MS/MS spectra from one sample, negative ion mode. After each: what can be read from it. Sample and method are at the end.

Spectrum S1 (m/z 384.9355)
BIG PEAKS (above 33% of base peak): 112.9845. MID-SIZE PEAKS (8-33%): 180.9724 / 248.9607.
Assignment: Likely salt cluster ion: C6O6F9Na2-. (p = 0.96). Retention time: 10.5 min. Collision energy 40.

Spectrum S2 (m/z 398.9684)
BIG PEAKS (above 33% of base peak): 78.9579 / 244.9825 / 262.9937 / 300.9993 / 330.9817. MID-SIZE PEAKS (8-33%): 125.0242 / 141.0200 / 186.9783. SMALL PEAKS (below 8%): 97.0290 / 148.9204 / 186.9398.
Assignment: Reads as inorganic or metal-containing ion. (p = 0.80). Retention time: 10.6 min. Collision energy 40.

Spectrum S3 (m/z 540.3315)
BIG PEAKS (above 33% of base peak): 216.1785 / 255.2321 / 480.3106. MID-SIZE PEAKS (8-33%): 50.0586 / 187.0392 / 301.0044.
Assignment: Tentative composition C25H51NO9P-. Much of the strong signal is not assigned to this ion. Retention time: 10.5 min. Collision energy 40.

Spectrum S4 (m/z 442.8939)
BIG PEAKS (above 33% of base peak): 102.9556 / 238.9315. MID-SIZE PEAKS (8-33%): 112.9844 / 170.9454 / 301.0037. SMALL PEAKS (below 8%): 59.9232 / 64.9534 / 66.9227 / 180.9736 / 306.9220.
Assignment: Reads as inorganic or metal-containing ion. (p = 0.80). Retention time: 10.5 min. Collision energy 40.

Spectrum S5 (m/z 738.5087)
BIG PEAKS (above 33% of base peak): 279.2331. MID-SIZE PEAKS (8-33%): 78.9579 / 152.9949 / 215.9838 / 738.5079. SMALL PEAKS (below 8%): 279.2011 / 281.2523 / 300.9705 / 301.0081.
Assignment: Tentative composition C39H74NNaO8P-. Another ion of the same compound would help confirm this. Retention time: 10.6 min. Collision energy 40.

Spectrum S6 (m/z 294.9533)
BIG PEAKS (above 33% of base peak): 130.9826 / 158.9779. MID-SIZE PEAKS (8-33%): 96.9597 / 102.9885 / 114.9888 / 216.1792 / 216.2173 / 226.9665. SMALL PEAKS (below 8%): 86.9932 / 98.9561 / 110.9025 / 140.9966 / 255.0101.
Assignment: Reads as inorganic or metal-containing ion. (p = 0.80). Retention time: 10.5 min. Collision energy 40.

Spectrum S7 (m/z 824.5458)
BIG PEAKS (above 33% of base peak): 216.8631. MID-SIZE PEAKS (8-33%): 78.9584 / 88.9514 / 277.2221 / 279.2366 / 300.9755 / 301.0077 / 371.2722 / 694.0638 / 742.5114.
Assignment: Tentative composition C45H79NO10P-. Much of the strong signal is not assigned to this ion. Retention time: 10.5 min. Collision energy 40.

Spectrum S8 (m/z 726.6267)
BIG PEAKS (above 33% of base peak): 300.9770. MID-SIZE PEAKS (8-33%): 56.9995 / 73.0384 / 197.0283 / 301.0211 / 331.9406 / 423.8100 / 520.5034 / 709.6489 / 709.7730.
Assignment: Tentative composition C43H84NO7-. Another ion of the same compound would help confirm this. Much of the strong signal is not assigned to this ion. The spectrum may be mixed. Retention time: 10.6 min. Collision energy 40.

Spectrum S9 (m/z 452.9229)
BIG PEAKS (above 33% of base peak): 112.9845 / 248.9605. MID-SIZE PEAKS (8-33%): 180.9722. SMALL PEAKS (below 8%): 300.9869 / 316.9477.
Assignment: Reads as inorganic or metal-containing ion. (p = 0.80). Retention time: 10.5 min. Collision energy 40.

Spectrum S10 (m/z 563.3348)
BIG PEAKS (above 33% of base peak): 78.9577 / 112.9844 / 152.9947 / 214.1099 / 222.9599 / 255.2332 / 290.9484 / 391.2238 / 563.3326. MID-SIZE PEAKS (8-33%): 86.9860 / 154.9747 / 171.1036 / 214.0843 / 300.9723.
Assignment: Composition C28H52O9P-; not identified further. Retention time: 10.6 min. Collision energy 40.

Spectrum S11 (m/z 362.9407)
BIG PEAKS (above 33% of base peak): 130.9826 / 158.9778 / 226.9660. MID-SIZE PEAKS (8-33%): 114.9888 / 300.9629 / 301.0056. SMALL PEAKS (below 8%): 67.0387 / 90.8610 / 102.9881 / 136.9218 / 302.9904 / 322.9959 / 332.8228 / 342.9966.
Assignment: Reads as inorganic or metal-containing ion. (p = 0.80). Retention time: 10.5 min. Collision energy 40.

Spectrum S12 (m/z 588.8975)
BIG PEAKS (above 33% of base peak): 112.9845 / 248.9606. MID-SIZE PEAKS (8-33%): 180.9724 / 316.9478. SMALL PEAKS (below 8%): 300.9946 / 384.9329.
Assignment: Reads as inorganic or metal-containing ion. (p = 0.80). Retention time: 10.5 min. Collision energy 40.

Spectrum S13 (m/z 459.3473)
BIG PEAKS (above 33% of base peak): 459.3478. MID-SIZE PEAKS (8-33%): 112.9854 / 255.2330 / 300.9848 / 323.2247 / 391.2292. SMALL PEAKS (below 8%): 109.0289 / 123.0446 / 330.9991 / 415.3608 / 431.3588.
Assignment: No confident match or formula. Retention time: 10.6 min. Collision energy 40.

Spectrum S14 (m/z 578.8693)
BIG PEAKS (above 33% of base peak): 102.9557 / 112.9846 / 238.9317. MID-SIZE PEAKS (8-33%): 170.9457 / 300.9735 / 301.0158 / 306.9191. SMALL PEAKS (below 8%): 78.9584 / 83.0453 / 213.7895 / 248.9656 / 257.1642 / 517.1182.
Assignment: Reads as inorganic or metal-containing ion. (p = 0.80). Retention time: 10.5 min. Collision energy 40.

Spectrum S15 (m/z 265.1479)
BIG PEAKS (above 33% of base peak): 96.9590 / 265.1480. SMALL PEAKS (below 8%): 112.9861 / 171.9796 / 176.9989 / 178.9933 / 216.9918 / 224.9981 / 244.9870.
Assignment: Formula candidates: C12H25O4S- (39% of fragment height). Retention time: 10.5 min. Collision energy 40.

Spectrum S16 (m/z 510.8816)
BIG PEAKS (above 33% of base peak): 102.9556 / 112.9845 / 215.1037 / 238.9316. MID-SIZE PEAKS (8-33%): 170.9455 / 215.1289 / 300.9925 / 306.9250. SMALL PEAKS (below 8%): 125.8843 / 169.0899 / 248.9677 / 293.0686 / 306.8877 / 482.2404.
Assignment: Reads as inorganic or metal-containing ion. (p = 0.80). Retention time: 10.5 min. Collision energy 40.

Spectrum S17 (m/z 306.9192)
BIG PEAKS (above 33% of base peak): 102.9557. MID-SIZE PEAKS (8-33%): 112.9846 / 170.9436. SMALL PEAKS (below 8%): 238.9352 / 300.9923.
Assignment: Reads as inorganic or metal-containing ion. (p = 0.80). Retention time: 10.6 min. Collision energy 40.

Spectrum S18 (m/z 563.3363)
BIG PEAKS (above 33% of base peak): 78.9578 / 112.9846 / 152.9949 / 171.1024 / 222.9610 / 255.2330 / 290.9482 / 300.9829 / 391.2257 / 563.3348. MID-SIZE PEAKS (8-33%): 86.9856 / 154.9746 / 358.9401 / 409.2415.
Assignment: Composition C28H52O9P-; not identified further. Retention time: 10.6 min. Collision energy 40.

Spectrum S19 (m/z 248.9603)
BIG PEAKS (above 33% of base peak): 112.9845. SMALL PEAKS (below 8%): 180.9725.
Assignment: Likely salt cluster ion: C4O4F6Na-. (p = 0.97). Retention time: 10.5 min. Collision energy 40.

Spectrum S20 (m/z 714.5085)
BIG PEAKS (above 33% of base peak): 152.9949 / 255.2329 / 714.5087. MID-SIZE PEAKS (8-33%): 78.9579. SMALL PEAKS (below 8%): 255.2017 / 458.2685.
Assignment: Composition C39H73NO8P-; not identified further. This scan alone may not settle the call. Retention time: 10.5 min. Collision energy 40.

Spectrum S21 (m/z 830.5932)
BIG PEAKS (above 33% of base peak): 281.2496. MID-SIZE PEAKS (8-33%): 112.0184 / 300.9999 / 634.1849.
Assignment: Tentative composition C45H85NO10P-. Retention time: 10.5 min. Collision energy 40.

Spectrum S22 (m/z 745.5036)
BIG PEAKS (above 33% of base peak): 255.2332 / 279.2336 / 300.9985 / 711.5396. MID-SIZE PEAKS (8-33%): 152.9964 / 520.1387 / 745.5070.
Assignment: Composition C40H74O10P-; not identified further. This scan alone may not settle the call. Retention time: 10.5 min. Collision energy 40.

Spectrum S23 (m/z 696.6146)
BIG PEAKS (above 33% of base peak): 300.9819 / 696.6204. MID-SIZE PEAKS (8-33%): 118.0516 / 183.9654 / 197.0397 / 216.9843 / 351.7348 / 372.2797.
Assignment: Reads as inorganic or metal-containing ion. (p = 0.65). Retention time: 10.5 min. Collision energy 40.

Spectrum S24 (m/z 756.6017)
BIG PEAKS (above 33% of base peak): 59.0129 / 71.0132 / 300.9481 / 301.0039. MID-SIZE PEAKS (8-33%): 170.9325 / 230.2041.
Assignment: Tentative composition C43H82NO9-. This scan alone may not settle the call. The spectrum may be mixed. Retention time: 10.6 min. Collision energy 40.

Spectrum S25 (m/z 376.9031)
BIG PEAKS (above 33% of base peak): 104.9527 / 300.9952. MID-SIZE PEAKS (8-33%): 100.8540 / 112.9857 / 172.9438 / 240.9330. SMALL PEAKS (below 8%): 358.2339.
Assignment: Reads as inorganic or metal-containing ion. (p = 0.80). Retention time: 10.6 min. Collision energy 40.

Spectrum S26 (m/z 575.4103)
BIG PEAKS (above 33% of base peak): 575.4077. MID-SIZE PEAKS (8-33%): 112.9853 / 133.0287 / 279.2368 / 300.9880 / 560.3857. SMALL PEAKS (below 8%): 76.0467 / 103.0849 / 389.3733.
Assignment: Tentative composition C38H55O4-. This scan alone may not settle the call. Retention time: 10.6 min. Collision energy 40.

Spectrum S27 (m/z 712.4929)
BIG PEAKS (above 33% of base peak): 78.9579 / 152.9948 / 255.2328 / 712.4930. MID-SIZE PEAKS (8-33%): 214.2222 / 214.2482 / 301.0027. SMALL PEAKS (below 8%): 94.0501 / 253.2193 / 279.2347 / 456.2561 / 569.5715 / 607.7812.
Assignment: Ion C39H71NO8P-, likely [M-H]- of C39H72NO8P; structure open. Retention time: 10.5 min. Collision energy 40.

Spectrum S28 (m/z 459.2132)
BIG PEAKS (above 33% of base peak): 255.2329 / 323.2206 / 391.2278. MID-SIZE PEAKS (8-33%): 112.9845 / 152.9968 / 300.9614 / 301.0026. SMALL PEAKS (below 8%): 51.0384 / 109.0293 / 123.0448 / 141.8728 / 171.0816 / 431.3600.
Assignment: Tentative composition C20H37NaO8P-. Another ion of the same compound would help confirm this. The spectrum may be mixed. Retention time: 10.5 min. Collision energy 40.

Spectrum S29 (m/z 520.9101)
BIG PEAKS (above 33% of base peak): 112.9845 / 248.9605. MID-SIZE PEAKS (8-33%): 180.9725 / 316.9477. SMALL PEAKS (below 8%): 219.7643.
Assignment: Reads as inorganic or metal-containing ion. (p = 0.80). Retention time: 10.5 min. Collision energy 40.

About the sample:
Organism or sample type: Triticum aestivum
Acquired on: Thermo Q Exactive HF-X Orbitrap
Material: grain
Method: negative polarity, C18
Strain: Zhengmai 7698
Extract: 80% methanol
Run details: chromatography: Reversed phase; Thermo Hypersil GOLD C18 (100 x 2.1mm, 1.9um); cultivar: ZM7698
Project: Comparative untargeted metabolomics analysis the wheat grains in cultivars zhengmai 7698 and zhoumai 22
